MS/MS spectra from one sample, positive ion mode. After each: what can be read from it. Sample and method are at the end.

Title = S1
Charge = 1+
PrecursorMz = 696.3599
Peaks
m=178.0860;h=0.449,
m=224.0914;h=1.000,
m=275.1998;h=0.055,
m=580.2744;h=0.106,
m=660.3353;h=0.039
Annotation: Formula candidates: C35H54NO13+, score 0.33. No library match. RT = 291 s

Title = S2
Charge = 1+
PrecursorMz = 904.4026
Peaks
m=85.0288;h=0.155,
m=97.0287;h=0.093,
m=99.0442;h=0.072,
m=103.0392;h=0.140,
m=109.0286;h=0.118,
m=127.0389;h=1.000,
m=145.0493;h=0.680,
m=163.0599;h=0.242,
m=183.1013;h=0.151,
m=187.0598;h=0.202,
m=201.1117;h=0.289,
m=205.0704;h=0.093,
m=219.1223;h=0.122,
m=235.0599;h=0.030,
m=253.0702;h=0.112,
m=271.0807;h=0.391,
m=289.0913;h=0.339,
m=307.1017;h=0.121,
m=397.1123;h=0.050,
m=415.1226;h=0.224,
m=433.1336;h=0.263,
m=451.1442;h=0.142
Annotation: Small ions: 109.0286 C6H5O2+, 103.0392 C4H7O3+, 99.0442 C5H7O2+, 97.0287 C5H5O2+, 85.0288 C4H5O2+. No confident formula. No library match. RT = 294 s

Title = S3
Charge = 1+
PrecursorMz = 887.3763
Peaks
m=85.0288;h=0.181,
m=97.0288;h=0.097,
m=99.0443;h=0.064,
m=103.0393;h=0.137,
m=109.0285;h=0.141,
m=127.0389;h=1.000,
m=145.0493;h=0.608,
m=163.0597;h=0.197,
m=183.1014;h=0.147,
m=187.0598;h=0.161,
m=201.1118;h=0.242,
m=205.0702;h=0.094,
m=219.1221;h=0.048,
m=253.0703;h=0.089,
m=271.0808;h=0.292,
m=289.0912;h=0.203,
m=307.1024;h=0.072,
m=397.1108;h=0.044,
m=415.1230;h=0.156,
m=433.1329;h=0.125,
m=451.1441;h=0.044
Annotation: Small ions: 109.0285 C6H5O2+, 103.0393 C4H7O3+, 99.0443 C5H7O2+, 97.0288 C5H5O2+, 85.0288 C4H5O2+. No confident formula. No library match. RT = 295 s

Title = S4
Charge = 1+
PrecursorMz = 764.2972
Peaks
m=69.0340;h=0.056 "C4H5O+",
m=73.0287;h=0.034,
m=81.0339;h=0.116 "C5H5O+",
m=85.0289;h=0.217 "C4H5O2+",
m=97.0287;h=0.143 "C5H5O2+",
m=99.0443;h=0.087 "C5H7O2+",
m=105.0184;h=0.129 "C3H5O4+",
m=109.0285;h=0.602 "C6H5O2+",
m=111.0440;h=0.033,
m=127.0389;h=1.000,
m=129.0191;h=0.033,
m=141.0181;h=0.069 "C6H5O4+",
m=145.0491;h=0.250,
m=147.0282;h=0.085 "C5H7O5+",
m=159.0288;h=0.080 "C6H7O5+",
m=191.1431;h=0.042 "C13H19O+",
m=195.0288;h=0.129 "C9H7O5+",
m=213.0390;h=0.251 "C9H9O6+",
m=231.0497;h=0.318 "C9H11O7+",
m=235.0599;h=0.044 "C12H11O5+",
m=249.0610;h=0.059 "C9H13O8+",
m=273.0593;h=0.047 "C11H13O8+",
m=285.0604;h=0.036,
m=303.0696;h=0.054 "C12H15O9+",
m=327.3767;h=0.030,
m=339.0703;h=0.108 "C15H15O9+",
m=357.0797;h=0.254 "C15H17O10+",
m=375.0909;h=0.168 "C15H19O11+",
m=489.5384;h=0.032,
m=534.2598;h=0.034,
m=627.1756;h=0.038
Annotation: Likely formula C33H46O19 ([M+NH4]+, ion C33H50NO19+). RT = 295 s

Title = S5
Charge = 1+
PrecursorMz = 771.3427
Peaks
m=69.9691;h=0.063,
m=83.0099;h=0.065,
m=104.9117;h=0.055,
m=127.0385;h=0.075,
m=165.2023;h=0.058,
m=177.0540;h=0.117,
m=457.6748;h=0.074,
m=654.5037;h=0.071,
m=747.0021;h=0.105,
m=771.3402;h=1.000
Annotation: Tentative composition C37H55O17+. Another ion of the same compound would help confirm this. RT = 297 s

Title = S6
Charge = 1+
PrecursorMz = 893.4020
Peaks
m=69.0340;h=0.032,
m=81.0339;h=0.035,
m=85.0289;h=0.199 "C4H5O2+",
m=95.0856;h=0.033,
m=97.0287;h=0.122 "C5H5O2+",
m=99.0444;h=0.063 "C5H7O2+",
m=103.0393;h=0.202 "C4H7O3+",
m=109.0286;h=0.145 "C6H5O2+",
m=123.0802;h=0.032,
m=127.0389;h=1.000,
m=137.0957;h=0.032,
m=145.0494;h=0.557,
m=149.0961;h=0.106 "C10H13O+",
m=163.0597;h=0.141 "C6H11O5+",
m=169.0513;h=0.032,
m=183.1010;h=0.138 "C10H15O3+",
m=187.0599;h=0.148 "C8H11O5+",
m=189.1270;h=0.181 "C13H17O+",
m=191.1424;h=0.031,
m=201.1120;h=0.159 "C10H17O4+",
m=205.0707;h=0.104 "C8H13O6+",
m=207.0652;h=0.033,
m=207.1377;h=0.484 "C13H19O2+",
m=219.1209;h=0.056,
m=229.0700;h=0.043 "C10H13O6+",
m=253.0704;h=0.097 "C12H13O6+",
m=271.0804;h=0.313 "C12H15O7+",
m=289.0912;h=0.218 "C12H17O8+",
m=307.1014;h=0.045 "C12H19O9+",
m=397.1115;h=0.030,
m=415.1220;h=0.120 "C18H23O11+",
m=433.1340;h=0.129 "C18H25O12+",
m=451.1430;h=0.053 "C18H27O13+",
m=546.2224;h=0.031
Annotation: Tentative composition C41H65O21+. RT = 300 s

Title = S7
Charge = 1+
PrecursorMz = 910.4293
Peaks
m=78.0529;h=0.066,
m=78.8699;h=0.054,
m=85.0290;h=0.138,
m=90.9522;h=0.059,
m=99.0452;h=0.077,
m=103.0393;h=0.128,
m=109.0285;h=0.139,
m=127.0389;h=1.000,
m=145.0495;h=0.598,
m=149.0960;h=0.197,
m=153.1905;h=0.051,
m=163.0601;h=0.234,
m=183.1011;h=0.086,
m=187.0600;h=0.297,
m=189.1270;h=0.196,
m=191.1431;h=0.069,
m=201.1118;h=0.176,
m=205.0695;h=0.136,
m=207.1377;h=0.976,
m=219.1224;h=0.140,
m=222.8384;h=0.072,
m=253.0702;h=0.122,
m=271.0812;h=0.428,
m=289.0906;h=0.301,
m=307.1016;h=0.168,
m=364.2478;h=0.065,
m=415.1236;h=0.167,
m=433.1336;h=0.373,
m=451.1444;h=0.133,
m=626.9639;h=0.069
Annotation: Small ions: 149.0960 C10H13O+, 109.0285 C6H5O2+, 103.0393 C4H7O3+, 85.0290 C4H5O2+. No confident formula. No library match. RT = 304 s

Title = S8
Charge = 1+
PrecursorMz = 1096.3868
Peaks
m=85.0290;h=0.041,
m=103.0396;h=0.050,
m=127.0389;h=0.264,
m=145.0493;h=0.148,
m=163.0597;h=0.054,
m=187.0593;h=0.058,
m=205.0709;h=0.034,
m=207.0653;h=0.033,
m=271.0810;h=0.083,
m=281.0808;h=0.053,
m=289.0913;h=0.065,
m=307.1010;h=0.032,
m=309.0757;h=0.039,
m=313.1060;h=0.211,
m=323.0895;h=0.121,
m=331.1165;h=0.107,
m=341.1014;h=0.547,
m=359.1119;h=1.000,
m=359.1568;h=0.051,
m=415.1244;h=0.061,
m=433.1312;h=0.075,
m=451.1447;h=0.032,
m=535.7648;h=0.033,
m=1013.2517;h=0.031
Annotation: Small ions: 103.0396 C4H7O3+. No confident formula. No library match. RT = 311 s

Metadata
Organism or sample type: Aechmea nudicaulis
MS platform: Orbitrap Fusion
Material: stem
Setting: botanical garden, adult live plants
Study: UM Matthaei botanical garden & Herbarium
Tags: Plant peptides
